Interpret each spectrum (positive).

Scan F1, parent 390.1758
105.0708   23.8 = C8H9+, 127.0426   5.1, 133.0643   42.5 = C9H9O+, 149.0585   6.5, 151.0714   5.8, 161.0590   100.0 = C10H9O2+, 162.0667   9.8, 193.0847   36.4, 194.0956   6.6 = C14H12N+, 196.0736   5.1, 211.0946   24.3
Result: Likely Syringin, COc1cc(C=CCO)cc(OC)c1OC1OC(CO)C(O)C(O)C1O or a close isomer (C17H24O9, [M+NH4]+). This ion alone may not settle the call. Elutes at 2.7 min.

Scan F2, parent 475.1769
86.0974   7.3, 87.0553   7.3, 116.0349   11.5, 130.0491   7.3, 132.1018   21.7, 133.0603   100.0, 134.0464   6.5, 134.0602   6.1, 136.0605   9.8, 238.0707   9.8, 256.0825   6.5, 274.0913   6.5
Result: By mass alone: 134.0464 C5H4N5+, 132.1018 C6H14NO2+, 87.0553 C3H7N2O+. No confident formula. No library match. Elutes at 0.3 min.

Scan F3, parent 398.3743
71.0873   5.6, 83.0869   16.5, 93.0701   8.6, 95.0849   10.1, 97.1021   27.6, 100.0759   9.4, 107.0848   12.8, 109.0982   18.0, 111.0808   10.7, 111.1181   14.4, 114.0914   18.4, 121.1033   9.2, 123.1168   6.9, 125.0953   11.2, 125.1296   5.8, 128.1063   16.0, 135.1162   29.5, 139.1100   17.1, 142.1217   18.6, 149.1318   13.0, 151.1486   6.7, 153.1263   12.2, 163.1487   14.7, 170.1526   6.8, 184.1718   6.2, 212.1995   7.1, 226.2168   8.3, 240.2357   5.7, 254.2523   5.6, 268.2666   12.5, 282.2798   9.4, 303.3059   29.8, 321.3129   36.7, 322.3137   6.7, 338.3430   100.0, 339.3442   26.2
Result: By mass alone: 151.1486 C11H19+, 123.1168 C9H15+, 114.0914 C6H12NO+, 111.0808 C7H11O+, 100.0759 C5H10NO+, 93.0701 C7H9+. No confident formula. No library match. Elutes at 9.7 min.

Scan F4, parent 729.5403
95.0858   4.5 = C7H11+, 97.1017   4.4 = C7H13+, 148.9982   10.2, 183.0405   9.5, 184.0742   17.9, 247.2443   4.1, 265.2517   15.2, 339.2910   9.4, 340.2919   4.5, 550.4822   5.9, 600.5043   9.5, 601.5179   21.8 = C39H69O4+, 602.5207   10.8, 603.5355   100.0 = C39H71O4+, 604.5364   39.4, 605.5468   8.0, 726.5066   5.3
Result: C41H78O8P+; most likely C41H77O8P as [M+H]+. No structure assigned. Elutes at 9.2 min.
Structure candidates for C41H77O8P [M+H]+, most likely first: CCCCCC=CCC=CCCCCCCCC(=O)OC(COC(=O)CCCCCCCCCCCCCCCCC)COP(=O)(O)OCC (30%); something else (70%)

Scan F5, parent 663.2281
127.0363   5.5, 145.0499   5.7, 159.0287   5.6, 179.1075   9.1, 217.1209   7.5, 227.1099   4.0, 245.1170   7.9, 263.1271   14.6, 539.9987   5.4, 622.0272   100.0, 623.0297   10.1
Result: By mass alone: 159.0287 C6H7O5+, 145.0499 C6H9O4+. No confident formula. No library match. Elutes at 4.5 min.

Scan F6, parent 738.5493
261.2238   0.8, 304.2646   2.4 = C20H34NO+, 337.2741   0.8 = C21H37O3+, 597.4885   17.2 = C39H65O4+, 598.4919   7.3, 599.4962   1.5, 609.4518   0.8, 738.5485   100.0 = C40H77NNaO9+ precursor
Result: Likely the lipid HexCer 34:1;O3 (C40H77NO9, [M+Na]+). This ion alone may not settle the call. Elutes at 10.1 min.

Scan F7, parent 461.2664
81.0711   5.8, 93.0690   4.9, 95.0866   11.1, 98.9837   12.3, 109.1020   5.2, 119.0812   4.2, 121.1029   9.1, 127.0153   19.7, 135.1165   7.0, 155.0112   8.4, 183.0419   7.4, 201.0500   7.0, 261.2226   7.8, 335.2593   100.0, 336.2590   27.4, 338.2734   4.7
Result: C23H42O7P+; most likely C23H41O7P as [M+H]+. No structure assigned. Elutes at 7.0 min.

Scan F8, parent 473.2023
87.0090   5.4, 95.0866   68.0, 96.0891   8.7, 105.0188   4.9 = C3H5O4+, 107.0848   6.8 = C8H11+, 109.0259   5.7, 113.0626   8.5, 119.0857   10.8 = C9H11+, 120.0900   4.5, 121.1042   11.6, 123.0809   82.0 = C8H11O+, 123.1195   5.7, 124.0824   10.4, 127.0393   16.8 = C6H7O3+, 133.0651   4.5 = C9H9O+, 133.1000   5.5, 135.1187   34.3, 136.1225   4.7, 137.0956   7.1 = C9H13O+, 147.1204   9.9, 149.0963   59.3 = C10H13O+, 150.0986   6.0, 151.0772   12.5, 151.1491   10.8 = C11H19+, 153.0930   5.3, 159.0279   6.1 = C6H7O5+, 161.1311   18.5, 163.1108   12.8, 165.1297   26.2, 179.1426   10.8 = C12H19O+, 189.1286   32.1, 190.1331   7.2, 207.1382   100.0 = C13H19O2+, 208.1427   17.7
Result: The ion is C22H33O11+. This scan alone may not settle the call. Elutes at 3.7 min.

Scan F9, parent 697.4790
95.0844   5.4, 121.1031   7.8, 135.1161   7.7 = C10H15+, 183.0399   7.5, 237.2199   6.5, 261.2177   7.8, 311.2608   7.8, 317.2489   4.4, 335.2579   7.1 = C21H35O3+, 571.4717   100.0 = C37H63O4+, 572.4755   42.9, 573.4795   10.1, 575.5020   9.3 = C37H67O4+, 599.5009   9.6, 600.5054   5.4
Result: Likely the lipid PA 36:4 (C39H69O8P, [M+H]+). This scan alone may not settle the call. Elutes at 9.6 min.

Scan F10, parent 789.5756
183.0428   4.4, 184.0732   100.0 = C5H15NO4P+, 185.0778   6.8, 261.2199   6.4, 265.2527   6.0 = C18H33O+, 335.2588   47.7 = C21H35O3+, 336.2619   7.4, 337.2705   4.4 = C16H37N2O5+, 339.2910   4.3, 595.4693   5.3, 601.5228   7.3, 603.5344   58.5 = C39H71O4+, 604.5373   26.1, 605.5408   4.6, 613.4796   5.2, 660.5874   4.3, 667.4496   5.0, 786.6005   12.5, 787.6002   6.6
Result: Tentative composition C42H82N2O9P+. This ion alone may not settle the call. Elutes at 10.2 min.

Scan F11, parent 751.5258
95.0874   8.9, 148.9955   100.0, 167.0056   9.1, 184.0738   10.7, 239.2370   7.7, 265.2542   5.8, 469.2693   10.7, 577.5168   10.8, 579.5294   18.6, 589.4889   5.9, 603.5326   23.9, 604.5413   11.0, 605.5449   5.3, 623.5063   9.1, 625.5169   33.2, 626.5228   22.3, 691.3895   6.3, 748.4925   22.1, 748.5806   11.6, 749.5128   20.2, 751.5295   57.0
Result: The ion is C41H77NaO8P+. Elutes at 9.0 min.

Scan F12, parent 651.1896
175.0377   26.6, 185.0419   30.5 = C6H10NaO5+, 337.0895   100.0 = C14H18NaO8+, 338.0904   14.6
Result: Tentative composition C28H36NaO16+. Elutes at 0.9 min.

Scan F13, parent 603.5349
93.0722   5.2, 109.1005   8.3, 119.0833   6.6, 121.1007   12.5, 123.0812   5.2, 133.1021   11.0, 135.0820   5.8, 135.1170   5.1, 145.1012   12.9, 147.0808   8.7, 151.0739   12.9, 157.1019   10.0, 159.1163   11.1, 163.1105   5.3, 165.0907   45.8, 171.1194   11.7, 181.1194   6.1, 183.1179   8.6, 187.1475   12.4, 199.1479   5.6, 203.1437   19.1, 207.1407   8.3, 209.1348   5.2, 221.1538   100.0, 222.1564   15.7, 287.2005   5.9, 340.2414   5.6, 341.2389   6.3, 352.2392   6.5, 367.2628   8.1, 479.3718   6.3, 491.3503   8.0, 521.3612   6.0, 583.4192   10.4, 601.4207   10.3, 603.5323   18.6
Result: Tentative formulas, best first: C39H71O4+ (score 0.59, explains 36%). Top candidate: [M+H]+ of C39H70O4. Assuming C39H71O4+: peaks explained: 287.2005 C19H27O2+, 221.1538 C14H21O2+, 203.1437 C14H19O+, 199.1479 C15H19+, 187.1475 C14H19+, 183.1179 C14H15+, 165.0907 C10H13O2+, 159.1163 C12H15+, 157.1019 C12H13+, 147.0808 C10H11O+, 145.1012 C11H13+, 135.1170 C10H15+, 133.1021 C10H13+, 123.0812 C8H11O+, 121.1007 C9H13+, 109.1005 C8H13+. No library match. Elutes at 9.2 min.

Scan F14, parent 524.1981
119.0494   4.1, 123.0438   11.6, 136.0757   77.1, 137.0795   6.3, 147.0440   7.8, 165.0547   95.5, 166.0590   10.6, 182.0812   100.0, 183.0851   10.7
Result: By mass alone: 136.0757 C8H10NO+, 123.0438 C7H7O2+. Commonly read as 136.0757 (tyrosine immonium), though other structures fit. No confident formula. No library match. Elutes at 0.4 min.

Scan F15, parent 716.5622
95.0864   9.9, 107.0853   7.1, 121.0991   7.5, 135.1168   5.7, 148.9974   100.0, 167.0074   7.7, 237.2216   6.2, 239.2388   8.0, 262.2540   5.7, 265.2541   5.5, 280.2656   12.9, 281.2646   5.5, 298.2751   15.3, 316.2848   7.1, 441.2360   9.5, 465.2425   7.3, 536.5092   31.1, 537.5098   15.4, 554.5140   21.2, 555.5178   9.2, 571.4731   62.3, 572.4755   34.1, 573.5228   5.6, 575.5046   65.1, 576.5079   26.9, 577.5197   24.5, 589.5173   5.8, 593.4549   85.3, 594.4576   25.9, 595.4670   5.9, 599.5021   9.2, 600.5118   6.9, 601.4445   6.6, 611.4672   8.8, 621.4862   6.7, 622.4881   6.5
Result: By mass alone: 135.1168 C10H15+, 107.0853 C8H11+. No confident formula. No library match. Elutes at 9.9 min.

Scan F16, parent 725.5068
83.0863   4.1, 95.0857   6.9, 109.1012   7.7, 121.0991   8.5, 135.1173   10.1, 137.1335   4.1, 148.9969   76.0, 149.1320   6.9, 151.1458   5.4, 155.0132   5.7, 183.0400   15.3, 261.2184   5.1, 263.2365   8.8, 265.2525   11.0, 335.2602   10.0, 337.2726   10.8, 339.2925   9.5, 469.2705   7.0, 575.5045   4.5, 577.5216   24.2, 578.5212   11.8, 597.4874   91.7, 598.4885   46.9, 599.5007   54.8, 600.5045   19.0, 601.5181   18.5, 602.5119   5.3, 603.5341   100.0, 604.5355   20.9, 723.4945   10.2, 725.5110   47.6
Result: By mass alone: 135.1173 C10H15+, 109.1012 C8H13+, 95.0857 C7H11+. No confident formula. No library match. Elutes at 10.1 min.

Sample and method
Source given for the study: food metagenome
Mass spectrometer: maXis
Preparation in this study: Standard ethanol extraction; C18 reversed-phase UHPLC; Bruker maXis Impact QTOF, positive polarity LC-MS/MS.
Sample metadata: extract: ethanol; material: iceberg lettuce; method: C18 RP-UHPLC, positive mode, maXis Impact
Study: GFOP - Food - Plate20 fruit/veg
